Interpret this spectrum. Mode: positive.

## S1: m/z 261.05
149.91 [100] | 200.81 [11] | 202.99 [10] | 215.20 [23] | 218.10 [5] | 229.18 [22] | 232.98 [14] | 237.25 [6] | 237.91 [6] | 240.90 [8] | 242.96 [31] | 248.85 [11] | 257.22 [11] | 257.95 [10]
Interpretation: Likely inorganic or metal-containing ion. Confidence 0.65. It comes off at 1.6 min.

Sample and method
Sample origin: Okeania hirsuta
Dataset: Cyanobacteria, Okeania hirsuta
Repository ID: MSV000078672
